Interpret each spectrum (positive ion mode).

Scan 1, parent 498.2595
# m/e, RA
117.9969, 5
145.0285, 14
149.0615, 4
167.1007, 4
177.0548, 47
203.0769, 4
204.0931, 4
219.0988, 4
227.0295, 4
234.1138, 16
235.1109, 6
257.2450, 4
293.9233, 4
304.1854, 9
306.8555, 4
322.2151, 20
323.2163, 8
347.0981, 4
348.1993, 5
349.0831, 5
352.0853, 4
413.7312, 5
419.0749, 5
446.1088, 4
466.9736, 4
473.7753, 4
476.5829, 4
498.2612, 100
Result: [M+H]+ of C27H35N3O6; probably Di-feruloyl-spermidine, COc1cc(C=CC(=O)NCCCCNCCCNC(=O)C=Cc2ccc(O)c(OC)c2)ccc1O or a near isomer. tR 2.9 min.
Structure candidates for C27H35N3O6 [M+H]+, most likely first: Di-feruloyl-spermidine, COc1cc(C=CC(=O)NCCCCNCCCNC(=O)C=Cc2ccc(O)c(OC)c2)ccc1O: 45% | COc1cc(C=CC(=O)NCCCCN(CCCN)C(=O)C=Cc2ccc(O)c(OC)c2)ccc1O: 10% | COc1cc(C=CC(=O)NCCCN(CCCCN)C(=O)C=Cc2ccc(O)c(OC)c2)ccc1O: 4% | COc1cc(C=CC(=O)N(CCCCNCCCN)C(=O)C=Cc2ccc(O)c(OC)c2)ccc1O: 4% | none of these: 37%

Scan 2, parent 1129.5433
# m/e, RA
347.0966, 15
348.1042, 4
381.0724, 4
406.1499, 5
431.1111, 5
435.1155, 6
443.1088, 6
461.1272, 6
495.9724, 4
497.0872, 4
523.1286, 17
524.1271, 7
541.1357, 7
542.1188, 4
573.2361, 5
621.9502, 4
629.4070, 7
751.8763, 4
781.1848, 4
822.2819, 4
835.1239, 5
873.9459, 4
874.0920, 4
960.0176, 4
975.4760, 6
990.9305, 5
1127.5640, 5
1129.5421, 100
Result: The ion is C53H86NaO24+. Another ion of the same compound would help confirm this. tR 3.4 min.

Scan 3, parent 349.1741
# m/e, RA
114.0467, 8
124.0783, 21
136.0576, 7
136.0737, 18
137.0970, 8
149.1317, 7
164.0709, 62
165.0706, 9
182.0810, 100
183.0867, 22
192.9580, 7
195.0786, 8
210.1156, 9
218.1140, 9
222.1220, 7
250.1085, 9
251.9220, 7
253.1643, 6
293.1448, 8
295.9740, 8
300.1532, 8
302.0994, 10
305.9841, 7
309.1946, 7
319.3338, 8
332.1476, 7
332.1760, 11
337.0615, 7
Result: Ion C18H25N2O5+, likely [M+H]+ of C18H24N2O5; structure open. A better scan would help confirm this. tR 3.4 min.

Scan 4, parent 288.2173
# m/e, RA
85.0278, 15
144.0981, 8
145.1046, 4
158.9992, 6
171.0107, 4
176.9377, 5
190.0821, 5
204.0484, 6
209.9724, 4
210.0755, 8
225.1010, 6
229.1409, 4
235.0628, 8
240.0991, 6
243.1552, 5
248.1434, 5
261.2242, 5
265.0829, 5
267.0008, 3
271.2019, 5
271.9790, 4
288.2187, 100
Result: The ion is C15H30NO4+. tR 3.6 min.

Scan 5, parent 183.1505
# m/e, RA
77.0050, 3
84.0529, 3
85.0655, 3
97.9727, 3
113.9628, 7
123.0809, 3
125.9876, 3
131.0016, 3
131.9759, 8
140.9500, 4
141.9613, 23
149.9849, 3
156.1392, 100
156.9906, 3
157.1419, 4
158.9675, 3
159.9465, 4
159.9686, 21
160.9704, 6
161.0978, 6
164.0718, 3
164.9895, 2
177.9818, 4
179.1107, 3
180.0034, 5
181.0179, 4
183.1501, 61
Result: Losses from the precursor: HCN to 156.1392. Ion C10H19N2O+, likely [M+H]+ of C10H18N2O; structure open. tR 3.1 min.

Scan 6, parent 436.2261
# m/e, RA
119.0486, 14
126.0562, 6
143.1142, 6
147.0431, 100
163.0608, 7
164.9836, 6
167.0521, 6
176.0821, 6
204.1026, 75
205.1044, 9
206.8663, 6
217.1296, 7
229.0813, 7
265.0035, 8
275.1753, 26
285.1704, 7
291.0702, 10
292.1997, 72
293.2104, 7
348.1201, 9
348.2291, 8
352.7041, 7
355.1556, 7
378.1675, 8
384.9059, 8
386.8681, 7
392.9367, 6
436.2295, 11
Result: The ion is C25H30N3O4+. A better scan would help confirm this. tR 2.8 min.

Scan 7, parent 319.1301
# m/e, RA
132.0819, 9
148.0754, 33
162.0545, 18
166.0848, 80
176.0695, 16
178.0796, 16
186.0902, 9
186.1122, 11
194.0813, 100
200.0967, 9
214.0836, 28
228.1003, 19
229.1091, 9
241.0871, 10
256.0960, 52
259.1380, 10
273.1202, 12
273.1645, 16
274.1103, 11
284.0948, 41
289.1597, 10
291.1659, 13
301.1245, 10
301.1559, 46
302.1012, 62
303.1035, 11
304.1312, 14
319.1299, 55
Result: Ion formula probably C16H19N2O5+. A better scan would help confirm this. tR 3.3 min.

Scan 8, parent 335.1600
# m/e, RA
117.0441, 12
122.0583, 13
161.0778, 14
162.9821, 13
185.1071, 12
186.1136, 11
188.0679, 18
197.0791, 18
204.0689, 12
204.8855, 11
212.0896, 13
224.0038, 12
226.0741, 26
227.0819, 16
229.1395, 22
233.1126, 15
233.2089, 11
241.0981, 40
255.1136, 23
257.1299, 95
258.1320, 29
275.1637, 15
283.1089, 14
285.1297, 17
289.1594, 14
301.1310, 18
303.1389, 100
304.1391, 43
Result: Ion formula probably C17H23N2O5+. A better scan would help confirm this. tR 3.3 min.

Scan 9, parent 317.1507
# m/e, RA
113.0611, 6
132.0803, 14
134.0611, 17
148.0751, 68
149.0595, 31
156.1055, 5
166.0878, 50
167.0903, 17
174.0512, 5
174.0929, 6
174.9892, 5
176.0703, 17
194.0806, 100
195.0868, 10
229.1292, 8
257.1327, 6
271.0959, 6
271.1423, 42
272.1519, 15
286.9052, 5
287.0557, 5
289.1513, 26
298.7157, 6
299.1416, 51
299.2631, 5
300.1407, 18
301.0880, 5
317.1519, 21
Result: The ion is C17H21N2O4+. A better scan would help confirm this. tR 3.2 min.

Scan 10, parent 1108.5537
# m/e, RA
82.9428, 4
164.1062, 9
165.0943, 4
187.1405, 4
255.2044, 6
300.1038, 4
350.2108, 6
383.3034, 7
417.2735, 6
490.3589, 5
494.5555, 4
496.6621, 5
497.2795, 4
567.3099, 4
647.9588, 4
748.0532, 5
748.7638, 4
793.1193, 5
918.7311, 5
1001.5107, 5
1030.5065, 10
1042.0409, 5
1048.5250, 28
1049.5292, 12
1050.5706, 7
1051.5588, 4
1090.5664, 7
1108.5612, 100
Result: Losses from the precursor: C6H6 to 1030.5065. Ion formula probably C52H86NO24+. A better scan would help confirm this. tR 3.2 min.

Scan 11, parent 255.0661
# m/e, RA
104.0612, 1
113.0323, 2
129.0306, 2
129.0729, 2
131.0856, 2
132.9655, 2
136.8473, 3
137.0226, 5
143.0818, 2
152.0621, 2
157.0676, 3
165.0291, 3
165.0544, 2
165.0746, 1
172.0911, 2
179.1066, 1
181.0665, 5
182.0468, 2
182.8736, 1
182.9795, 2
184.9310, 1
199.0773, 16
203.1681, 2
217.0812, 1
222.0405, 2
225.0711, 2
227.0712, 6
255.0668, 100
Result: Losses from the precursor: CO to 227.0712, C2H2O3 to 181.0665. Assigned ions: 227.0712 C14H11O3+, 137.0226 C7H5O3+. Ion C15H11O4+, likely [M+H]+ of C15H10O4; structure open. tR 3.3 min.

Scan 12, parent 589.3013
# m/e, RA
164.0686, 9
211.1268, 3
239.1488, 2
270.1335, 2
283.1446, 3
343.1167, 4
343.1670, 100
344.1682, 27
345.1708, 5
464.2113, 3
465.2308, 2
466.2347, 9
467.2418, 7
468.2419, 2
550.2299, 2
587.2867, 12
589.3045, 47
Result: Main product ions: 466.2347 C26H32N3O5+, 343.1670 C19H23N2O4+. Tentatively C=CC1=C(C)C(CC2=NC(=Cc3[nH]c(CC4NC(=O)C(C)=C4CC)c(C)c3CCC(=O)O)C(CCC(=O)O)=C2C)NC1=O (C33H40N4O6, [M+H]+). Class: Tetrapyrroles and derivatives. tR 3.6 min.
Structure candidates for C33H40N4O6 [M+H]+, most likely first: C=CC1=C(C)C(CC2=NC(=Cc3[nH]c(CC4NC(=O)C(C)=C4CC)c(C)c3CCC(=O)O)C(CCC(=O)O)=C2C)NC1=O: 58% | none of these: 42%

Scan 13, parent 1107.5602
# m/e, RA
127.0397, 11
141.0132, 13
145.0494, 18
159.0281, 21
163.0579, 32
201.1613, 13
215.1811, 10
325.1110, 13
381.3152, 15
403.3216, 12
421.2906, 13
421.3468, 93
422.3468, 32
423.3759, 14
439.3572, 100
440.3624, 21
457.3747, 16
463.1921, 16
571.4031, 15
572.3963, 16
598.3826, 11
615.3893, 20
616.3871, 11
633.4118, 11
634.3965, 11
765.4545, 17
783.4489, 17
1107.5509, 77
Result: Small ions: 127.0397 C6H7O3+. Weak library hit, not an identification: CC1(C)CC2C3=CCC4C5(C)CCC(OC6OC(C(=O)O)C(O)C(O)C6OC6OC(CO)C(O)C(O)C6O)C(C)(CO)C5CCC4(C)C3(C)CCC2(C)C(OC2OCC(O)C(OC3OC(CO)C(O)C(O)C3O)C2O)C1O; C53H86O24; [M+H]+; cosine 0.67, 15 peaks. tR 3.5 min.

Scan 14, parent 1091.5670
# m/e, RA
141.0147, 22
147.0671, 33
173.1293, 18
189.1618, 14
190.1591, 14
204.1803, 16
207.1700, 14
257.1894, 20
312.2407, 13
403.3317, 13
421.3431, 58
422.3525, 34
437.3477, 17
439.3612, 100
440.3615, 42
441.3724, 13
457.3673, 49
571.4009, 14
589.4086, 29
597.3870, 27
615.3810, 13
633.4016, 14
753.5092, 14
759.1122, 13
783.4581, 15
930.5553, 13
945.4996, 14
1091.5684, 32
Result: Ion C53H87O23+, likely [M+H]+ of C53H86O23; structure open. tR 3.5 min.

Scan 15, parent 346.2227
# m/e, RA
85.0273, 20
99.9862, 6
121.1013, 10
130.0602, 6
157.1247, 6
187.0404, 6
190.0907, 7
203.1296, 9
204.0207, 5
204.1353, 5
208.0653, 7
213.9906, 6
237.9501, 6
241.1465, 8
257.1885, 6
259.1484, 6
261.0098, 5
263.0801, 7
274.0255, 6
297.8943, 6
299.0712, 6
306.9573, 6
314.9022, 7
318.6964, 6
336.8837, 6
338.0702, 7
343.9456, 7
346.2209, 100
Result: Ion formula probably C17H32NO6+. A better scan would help confirm this. tR 2.9 min.

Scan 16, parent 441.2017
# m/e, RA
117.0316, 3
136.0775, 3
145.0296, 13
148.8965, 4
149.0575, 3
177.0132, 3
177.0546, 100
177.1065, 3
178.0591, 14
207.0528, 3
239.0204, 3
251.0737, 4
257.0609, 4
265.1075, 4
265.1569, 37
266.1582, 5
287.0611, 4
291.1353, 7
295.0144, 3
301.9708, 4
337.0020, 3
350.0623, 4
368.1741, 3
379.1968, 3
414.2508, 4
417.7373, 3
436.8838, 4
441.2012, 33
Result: [M+H]+ of C24H28N2O6; probably Diferuloyl putrescine, COc1cc(C=CC(=O)NCCCCNC(=O)C=Cc2ccc(O)c(OC)c2)ccc1O or a near isomer. tR 3.4 min.
Structure candidates for C24H28N2O6 [M+H]+, most likely first: Diferuloyl putrescine, COc1cc(C=CC(=O)NCCCCNC(=O)C=Cc2ccc(O)c(OC)c2)ccc1O: 45% | COc1ccc(C=CC(=O)NCCCCNC(=O)C=Cc2ccc(OC)c(O)c2)cc1O: 12% | none of these: 43%

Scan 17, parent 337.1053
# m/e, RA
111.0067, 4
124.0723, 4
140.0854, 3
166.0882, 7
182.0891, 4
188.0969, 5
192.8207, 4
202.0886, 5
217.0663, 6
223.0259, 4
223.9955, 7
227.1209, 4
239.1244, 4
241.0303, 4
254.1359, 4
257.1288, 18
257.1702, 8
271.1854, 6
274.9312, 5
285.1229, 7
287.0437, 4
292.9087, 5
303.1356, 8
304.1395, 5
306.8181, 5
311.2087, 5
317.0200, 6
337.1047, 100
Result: Ion formula probably C18H18NaO5+. Another ion of the same compound would help confirm this. tR 3.3 min.

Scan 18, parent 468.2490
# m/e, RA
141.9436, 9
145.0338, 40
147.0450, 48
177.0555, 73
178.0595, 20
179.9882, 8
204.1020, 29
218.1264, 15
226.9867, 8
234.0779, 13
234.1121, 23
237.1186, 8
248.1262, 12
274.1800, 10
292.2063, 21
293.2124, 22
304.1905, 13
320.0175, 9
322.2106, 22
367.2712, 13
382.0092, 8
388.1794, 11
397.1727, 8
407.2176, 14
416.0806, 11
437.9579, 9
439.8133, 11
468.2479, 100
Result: Assigned ions: 293.2124 C18H29O3+, 292.2063 C21H26N+, 234.1121 C13H16NO3+, 204.1020 C12H14NO2+, 177.0555 C10H9O3+, 147.0450 C9H7O2+. Ion C26H34N3O5+, likely [M+H]+ of C26H33N3O5; structure open. tR 2.8 min.

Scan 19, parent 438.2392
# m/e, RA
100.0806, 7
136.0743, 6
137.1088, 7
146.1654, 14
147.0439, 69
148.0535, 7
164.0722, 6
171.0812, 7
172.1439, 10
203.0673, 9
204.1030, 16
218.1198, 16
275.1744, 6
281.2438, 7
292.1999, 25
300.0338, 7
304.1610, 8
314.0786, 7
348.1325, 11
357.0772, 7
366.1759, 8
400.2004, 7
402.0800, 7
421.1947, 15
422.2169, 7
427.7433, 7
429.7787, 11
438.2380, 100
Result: Fragments: 204.1030 C12H14NO2+, 172.1439 C8H18N3O+, 147.0439 C9H7O2+, 146.1654 C7H20N3+. Tentatively Dicoumaroyl Spermidine, O=C(C=Cc1ccc(O)cc1)NCCCCNCCCNC(=O)C=Cc1ccc(O)cc1 (C25H31N3O4, [M+H]+). tR 2.9 min.

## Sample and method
Organism: Homo sapiens
Instrument: impact
Study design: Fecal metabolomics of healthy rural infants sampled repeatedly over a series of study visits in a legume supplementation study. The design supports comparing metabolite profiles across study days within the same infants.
Material: feces
Time: day 6
Clinical group: healthy
Extract: ethanol-water (9:1)
Method: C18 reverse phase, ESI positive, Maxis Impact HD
Title: Malawi Legume Study
Tags: Stool, metabolomics
Repository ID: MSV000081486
